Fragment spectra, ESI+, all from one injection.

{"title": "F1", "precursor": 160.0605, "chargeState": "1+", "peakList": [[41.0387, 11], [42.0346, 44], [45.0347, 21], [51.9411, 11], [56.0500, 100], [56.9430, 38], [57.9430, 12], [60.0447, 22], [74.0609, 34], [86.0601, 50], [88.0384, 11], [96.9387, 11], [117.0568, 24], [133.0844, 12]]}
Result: Tentative composition C6H10NO4+.
Peak assignments: 88.0384 = C3H6NO2+ loss of C3H4O2; 86.0601 = C4H8NO+ loss of C2H2O3; 74.0609 = C3H8NO+ loss of C3H2O3; 60.0447 = C2H6NO+ loss of C4H4O3; 56.0500 = C3H6N+ loss of C3H4O4; 42.0346 = C2H4N+ loss of C4H6O4; 41.0387 = C3H5+ loss of C3H5NO4

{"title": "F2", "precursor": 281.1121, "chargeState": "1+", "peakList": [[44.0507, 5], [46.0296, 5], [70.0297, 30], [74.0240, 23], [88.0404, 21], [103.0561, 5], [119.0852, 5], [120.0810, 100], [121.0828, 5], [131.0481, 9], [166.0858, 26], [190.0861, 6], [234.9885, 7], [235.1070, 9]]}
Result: Tentatively beta-aspartyl-phenylalanine, NC(CC(=O)NC(Cc1ccccc1)C(=O)O)C(=O)O (C13H16N2O5, [M+H]+).
Peak assignments: 235.1070 = C12H15N2O3+ loss of CH2O2; 190.0861 = C11H12NO2+ loss of C2H5NO3; 166.0858 = C9H12NO2+ loss of C4H5NO3; 131.0481 = C9H7O+ loss of C4H10N2O4; 120.0810 = C8H10N+ loss of C5H7NO5; 119.0852 = C9H11+ loss of C4H6N2O5; 74.0240 = C2H4NO2+; 46.0296 = CH4NO+
Chance of each structure for C13H16N2O5 [M+H]+: beta-aspartyl-phenylalanine, NC(CC(=O)NC(Cc1ccccc1)C(=O)O)C(=O)O 58%; Asp-Phe, NC(CC(=O)O)C(=O)NC(Cc1ccccc1)C(=O)O 5%; other 37%

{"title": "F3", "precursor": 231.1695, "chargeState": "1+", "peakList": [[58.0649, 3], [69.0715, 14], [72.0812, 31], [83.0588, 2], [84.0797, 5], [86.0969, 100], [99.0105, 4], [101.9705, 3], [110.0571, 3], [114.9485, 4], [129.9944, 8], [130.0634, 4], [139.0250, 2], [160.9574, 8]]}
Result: Tentative composition C11H23N2O3+. This spectrum alone may not be enough to confirm it.
Peak assignments: 86.0969 = C5H12N+ loss of C6H11NO3; 84.0797 = C5H10N+ loss of C6H13NO3; 72.0812 = C4H10N+ loss of C7H13NO3

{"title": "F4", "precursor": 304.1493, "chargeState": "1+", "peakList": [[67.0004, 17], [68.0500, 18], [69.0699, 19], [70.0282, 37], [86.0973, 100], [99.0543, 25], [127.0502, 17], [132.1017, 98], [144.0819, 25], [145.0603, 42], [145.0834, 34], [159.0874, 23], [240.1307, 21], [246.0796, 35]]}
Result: Tentative composition C12H22N3O6+. This spectrum alone may not be enough to confirm it.

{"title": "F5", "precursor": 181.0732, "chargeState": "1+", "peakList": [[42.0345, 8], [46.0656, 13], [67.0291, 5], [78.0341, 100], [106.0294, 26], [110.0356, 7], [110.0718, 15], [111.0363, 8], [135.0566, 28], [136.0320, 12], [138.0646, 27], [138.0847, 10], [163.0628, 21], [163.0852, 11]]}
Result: Losses from the precursor: H2O to 163.0628. Fragments with one fitting formula: 78.0341 C5H4N+, 67.0291 C3H3N2+, 46.0656 C2H8N+. Formula candidates: C5H14N2O3P+, score 0.08.

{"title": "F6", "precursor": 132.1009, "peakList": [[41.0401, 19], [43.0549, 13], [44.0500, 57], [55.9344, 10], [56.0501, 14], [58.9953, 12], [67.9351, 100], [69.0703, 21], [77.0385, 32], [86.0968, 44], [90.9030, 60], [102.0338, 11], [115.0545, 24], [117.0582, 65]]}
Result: [M+H]+ of C6H13NO2; probably Leucine, CC(C)CC(N)C(=O)O or a near isomer. Much of the strong signal is not assigned to this ion.

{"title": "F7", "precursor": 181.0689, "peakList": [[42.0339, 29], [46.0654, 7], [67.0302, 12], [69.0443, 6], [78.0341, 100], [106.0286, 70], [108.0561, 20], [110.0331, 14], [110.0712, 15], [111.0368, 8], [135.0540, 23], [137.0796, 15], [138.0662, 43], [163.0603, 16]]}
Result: Losses from the precursor: CO2 to 137.0796. Fragments with one fitting formula: 110.0712 C5H8N3+, 69.0443 C3H5N2+, 46.0654 C2H8N+, 42.0339 C2H4N+.

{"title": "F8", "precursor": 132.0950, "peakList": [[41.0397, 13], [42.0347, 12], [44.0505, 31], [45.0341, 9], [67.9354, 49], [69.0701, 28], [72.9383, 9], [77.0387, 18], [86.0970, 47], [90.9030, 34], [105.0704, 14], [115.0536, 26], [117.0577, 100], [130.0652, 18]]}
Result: Fragments with one fitting formula: 77.0387 C6H5+.

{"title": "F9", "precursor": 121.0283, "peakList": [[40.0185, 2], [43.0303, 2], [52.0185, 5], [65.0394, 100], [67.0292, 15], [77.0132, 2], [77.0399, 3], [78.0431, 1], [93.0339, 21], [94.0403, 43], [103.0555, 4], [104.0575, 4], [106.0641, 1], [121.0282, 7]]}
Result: Tentative composition C7H5O2+. This spectrum alone may not be enough to confirm it.
Peak assignments: 121.0282 = C7H5O2+ (precursor); 93.0339 = C6H5O+ loss of CO; 65.0394 = C5H5+ loss of C2O2
Chance of each structure: Salicylic acid, O=C(O)c1ccccc1O as [M+H-H2O]+ 30%; cyclopenta[b]furan-4-one, O=C1C=Cc2occc21 as [M+H]+ 7%; 8-oxabicyclo[3.2.1]octa-1(7),3,5-trien-2-one, O=c1ccc2ccc1o2 as [M+H]+ 5%; O=C1C=Cc2cocc21 as [M+H]+ (in silico) 3%; other 55%

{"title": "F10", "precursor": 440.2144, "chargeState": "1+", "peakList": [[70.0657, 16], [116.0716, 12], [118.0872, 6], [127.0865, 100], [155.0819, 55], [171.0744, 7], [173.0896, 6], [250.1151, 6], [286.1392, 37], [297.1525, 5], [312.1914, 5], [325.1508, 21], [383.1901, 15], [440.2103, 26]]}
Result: [M+H]+ of C19H29N5O7; a weak lead is NCC(=O)N1CCCC1C(=O)N1CC(O)CC1C(=O)NCC(=O)N1CCCC1C(=O)O or something close to it.
Peak assignments: 440.2103 = C19H30N5O7+ (precursor); 383.1901 = C17H27N4O6+ loss of C2H3NO; 325.1508 = C14H21N4O5+ loss of C5H9NO2; 312.1914 = C15H26N3O4+ loss of C4H4N2O3; 286.1392 = C12H20N3O5+ loss of C7H10N2O2; 155.0819 = C7H11N2O2+; 127.0865 = C6H11N2O+; 70.0657 = C4H8N+
Chance of each structure for C19H29N5O7 [M+H]+: NCC(=O)N1CCCC1C(=O)N1CC(O)CC1C(=O)NCC(=O)N1CCCC1C(=O)O 69%; other 31%

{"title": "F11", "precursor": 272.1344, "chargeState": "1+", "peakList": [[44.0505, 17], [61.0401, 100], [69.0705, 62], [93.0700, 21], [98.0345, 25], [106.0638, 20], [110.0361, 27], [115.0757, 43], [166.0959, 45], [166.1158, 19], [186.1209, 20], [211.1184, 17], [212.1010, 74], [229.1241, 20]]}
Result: Tentative composition C10H18N5O4+.
Peak assignments: 211.1184 = C9H15N4O2+ loss of CH3NO2; 115.0757 = C6H11O2+ loss of C4H7N5O2; 110.0361 = C6H6O2+•; 98.0345 = C3H4N3O+ loss of C7H14N2O3; 93.0700 = C7H9+ loss of C3H9N5O4; 69.0705 = C5H9+

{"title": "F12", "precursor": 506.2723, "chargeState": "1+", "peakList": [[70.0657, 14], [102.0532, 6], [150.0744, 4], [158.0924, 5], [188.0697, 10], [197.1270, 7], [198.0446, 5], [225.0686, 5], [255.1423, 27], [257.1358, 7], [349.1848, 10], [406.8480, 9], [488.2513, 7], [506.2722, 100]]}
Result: Fragments with one fitting formula: 158.0924 C6H12N3O2+.

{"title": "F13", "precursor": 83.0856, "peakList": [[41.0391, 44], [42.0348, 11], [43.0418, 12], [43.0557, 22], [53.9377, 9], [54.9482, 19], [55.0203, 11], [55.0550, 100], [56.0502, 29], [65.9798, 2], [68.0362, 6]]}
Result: Tentative composition C6H11+. This spectrum alone may not be enough to confirm it.
Peak assignments: 55.0550 = C4H7+ loss of C2H4; 41.0391 = C3H5+ loss of C3H6

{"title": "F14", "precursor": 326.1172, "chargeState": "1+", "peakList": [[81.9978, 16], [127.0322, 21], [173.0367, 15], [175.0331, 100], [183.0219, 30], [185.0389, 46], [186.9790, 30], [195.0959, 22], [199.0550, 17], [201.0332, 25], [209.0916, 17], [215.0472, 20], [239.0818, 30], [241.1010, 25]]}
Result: Not annotated.

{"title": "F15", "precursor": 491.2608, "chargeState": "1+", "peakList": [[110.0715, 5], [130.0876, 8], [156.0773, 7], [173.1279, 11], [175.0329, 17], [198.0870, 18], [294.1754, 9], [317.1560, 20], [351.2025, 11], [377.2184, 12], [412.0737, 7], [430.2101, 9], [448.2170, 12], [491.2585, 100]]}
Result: Fragments with one fitting formula: 173.1279 C8H17N2O2+. Formula candidates: C23H35N6O6+, score 0.42.

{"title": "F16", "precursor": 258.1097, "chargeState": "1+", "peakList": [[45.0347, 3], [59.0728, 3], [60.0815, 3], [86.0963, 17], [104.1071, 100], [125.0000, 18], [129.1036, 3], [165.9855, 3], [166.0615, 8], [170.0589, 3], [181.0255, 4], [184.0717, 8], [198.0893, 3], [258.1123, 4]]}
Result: Tentative composition C8H21NO6P+. This spectrum alone may not be enough to confirm it.
Peak assignments: 258.1123 = C8H21NO6P+ (precursor); 166.0615 = C5H13NO3P+ loss of C3H8O3; 125.0000 = C2H6O4P+ loss of C6H15NO2; 104.1071 = C5H14NO+ loss of C3H7O5P; 86.0963 = C5H12N+ loss of C3H9O6P

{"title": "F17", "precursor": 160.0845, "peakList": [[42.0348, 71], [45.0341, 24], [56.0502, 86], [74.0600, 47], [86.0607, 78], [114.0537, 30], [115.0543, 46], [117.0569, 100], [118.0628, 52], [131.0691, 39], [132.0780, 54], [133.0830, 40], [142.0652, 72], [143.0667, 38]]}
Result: No annotation.

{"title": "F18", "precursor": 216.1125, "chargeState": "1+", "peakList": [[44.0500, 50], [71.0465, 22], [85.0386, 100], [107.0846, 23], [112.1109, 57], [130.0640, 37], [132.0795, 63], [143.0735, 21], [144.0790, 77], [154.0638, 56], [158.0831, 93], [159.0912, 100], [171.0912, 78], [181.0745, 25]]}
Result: C12H14N3O+; most likely C12H13N3O as [M+H]+. No structure assigned.
Peak assignments: 171.0912 = C11H11N2+ loss of CH3NO; 159.0912 = C10H11N2+ loss of C2H3NO; 158.0831 = C10H10N2+•; 143.0735 = C10H9N+•; 132.0795 = C9H10N+ loss of C3H4N2O; 130.0640 = C9H8N+ loss of C3H6N2O; 107.0846 = C8H11+ loss of C4H3N3O; 85.0386 = C3H5N2O+ loss of C9H9N; 44.0500 = C2H6N+ loss of C10H8N2O

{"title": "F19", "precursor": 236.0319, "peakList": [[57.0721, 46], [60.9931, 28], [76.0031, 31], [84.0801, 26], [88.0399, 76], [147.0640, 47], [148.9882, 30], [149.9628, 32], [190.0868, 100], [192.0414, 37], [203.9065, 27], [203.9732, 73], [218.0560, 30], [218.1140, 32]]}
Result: Losses from the precursor: CO2 to 192.0414. Fragments with one fitting formula: 84.0801 C5H10N+. Possible markers: 84.0801 (lysine or pipecolate immonium).

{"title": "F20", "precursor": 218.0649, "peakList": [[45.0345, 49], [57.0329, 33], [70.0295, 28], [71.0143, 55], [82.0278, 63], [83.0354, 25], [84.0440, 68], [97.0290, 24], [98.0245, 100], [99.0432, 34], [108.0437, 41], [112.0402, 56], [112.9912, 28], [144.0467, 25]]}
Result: Fragments with one fitting formula: 84.0440 C4H6NO+, 57.0329 C3H5O+. Possible markers: 84.0440 (glutamate or glutamine fragment).

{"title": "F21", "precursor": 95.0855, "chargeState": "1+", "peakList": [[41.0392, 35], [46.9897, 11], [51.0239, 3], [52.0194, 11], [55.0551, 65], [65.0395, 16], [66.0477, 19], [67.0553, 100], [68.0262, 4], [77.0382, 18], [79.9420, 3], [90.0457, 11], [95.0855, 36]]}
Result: Composition C7H11+; not identified further. May be an in-source fragment.

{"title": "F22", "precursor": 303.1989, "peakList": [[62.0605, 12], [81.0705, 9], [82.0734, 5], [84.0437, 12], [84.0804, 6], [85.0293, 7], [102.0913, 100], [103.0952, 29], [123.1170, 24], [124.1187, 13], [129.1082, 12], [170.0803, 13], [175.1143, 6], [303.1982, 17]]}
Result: Fragments with one fitting formula: 123.1170 C9H15+, 102.0913 C5H12NO+, 84.0804 C5H10N+, 84.0437 C4H6NO+, 62.0605 C2H8NO+.

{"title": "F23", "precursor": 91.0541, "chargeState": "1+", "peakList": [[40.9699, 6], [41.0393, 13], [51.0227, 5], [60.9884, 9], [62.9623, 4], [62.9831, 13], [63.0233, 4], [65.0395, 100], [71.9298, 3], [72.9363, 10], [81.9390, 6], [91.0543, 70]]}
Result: Tentative composition C7H7+. This spectrum alone may not be enough to confirm it.

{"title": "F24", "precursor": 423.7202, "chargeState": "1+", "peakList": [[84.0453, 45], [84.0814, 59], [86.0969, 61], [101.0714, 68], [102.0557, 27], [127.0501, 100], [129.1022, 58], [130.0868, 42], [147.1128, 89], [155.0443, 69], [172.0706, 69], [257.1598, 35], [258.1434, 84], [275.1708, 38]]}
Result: Fragments with one fitting formula: 155.0443 C6H7N2O3+, 147.1128 C6H15N2O2+, 129.1022 C6H13N2O+, 127.0501 C5H7N2O2+, 101.0714 C4H9N2O+, 86.0969 C5H12N+. Possible markers: 86.0969 (leucine or isoleucine immonium).

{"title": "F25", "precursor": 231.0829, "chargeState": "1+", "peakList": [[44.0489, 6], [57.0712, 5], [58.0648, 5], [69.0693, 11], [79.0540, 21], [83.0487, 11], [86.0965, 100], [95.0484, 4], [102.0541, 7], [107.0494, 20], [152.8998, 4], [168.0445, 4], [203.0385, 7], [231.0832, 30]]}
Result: Fragments with one fitting formula: 107.0494 C7H7O+, 102.0541 C4H8NO2+, 79.0540 C6H7+, 69.0693 C5H9+, 44.0489 C2H6N+.

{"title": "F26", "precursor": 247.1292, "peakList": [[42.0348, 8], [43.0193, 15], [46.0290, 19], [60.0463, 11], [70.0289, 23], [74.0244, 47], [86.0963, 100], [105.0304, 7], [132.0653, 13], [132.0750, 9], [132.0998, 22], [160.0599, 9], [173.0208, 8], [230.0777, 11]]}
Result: Fragments with one fitting formula: 132.0653 C5H10NO3+, 86.0963 C5H12N+, 70.0289 C3H4NO+. Possible markers: 86.0963 (leucine or isoleucine immonium).

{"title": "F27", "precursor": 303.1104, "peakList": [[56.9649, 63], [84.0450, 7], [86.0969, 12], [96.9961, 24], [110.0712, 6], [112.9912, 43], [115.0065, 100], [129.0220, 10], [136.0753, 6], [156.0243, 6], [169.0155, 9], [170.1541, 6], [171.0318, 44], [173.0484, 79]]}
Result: Fragments with one fitting formula: 170.1541 C10H20NO+, 136.0753 C8H10NO+, 110.0712 C5H8N3+, 86.0969 C5H12N+.

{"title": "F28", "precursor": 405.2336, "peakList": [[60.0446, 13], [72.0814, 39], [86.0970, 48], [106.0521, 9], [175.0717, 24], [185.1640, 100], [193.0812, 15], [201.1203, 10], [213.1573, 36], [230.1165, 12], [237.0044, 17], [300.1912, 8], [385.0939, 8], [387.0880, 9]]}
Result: C17H33N4O7+; most likely C17H32N4O7 as [M+H]+. No structure assigned.
Peak assignments: 300.1912 = C14H26N3O4+ loss of C3H7NO3; 230.1165 = C14H16NO2+ loss of C3H17N3O5; 193.0812 = C6H13N2O5+; 185.1640 = C10H21N2O+; 175.0717 = C6H11N2O4+; 86.0970 = C5H12N+; 72.0814 = C4H10N+; 60.0446 = C2H6NO+
Chance of each structure for C17H32N4O7 [M+H]+: CCCC(N)C(=O)NC(CC(C)C)C(=O)NC(CO)C(=O)NC(CO)C(=O)O (in silico) 5%; CC(C)CC(NC(=O)C(N)C(C)C)C(=O)NC(CO)C(=O)NC(CO)C(=O)O (in silico) 3%; CC(C)CC(N)C(=O)NC(C(=O)NC(CO)C(=O)NC(CO)C(=O)O)C(C)C (in silico) 3%; CCC(C)C(NC(=O)C(N)C(C)C)C(=O)NC(CO)C(=O)NC(CO)C(=O)O (in silico) 3%; other 86%

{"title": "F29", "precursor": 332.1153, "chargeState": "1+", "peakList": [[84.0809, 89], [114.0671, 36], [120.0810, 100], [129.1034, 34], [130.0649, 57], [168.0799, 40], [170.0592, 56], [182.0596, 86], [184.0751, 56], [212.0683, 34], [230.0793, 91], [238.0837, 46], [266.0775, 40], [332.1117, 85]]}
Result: Fragments with one fitting formula: 130.0649 C9H8N+, 120.0810 C8H10N+, 84.0809 C5H10N+. Possible markers: 130.0649 (indole methylene), 120.0810 (phenylalanine immonium), 84.0809 (lysine or pipecolate immonium).

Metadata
Source: Homo sapiens
MS platform: 6545 Q-TOF LC/MS
Title: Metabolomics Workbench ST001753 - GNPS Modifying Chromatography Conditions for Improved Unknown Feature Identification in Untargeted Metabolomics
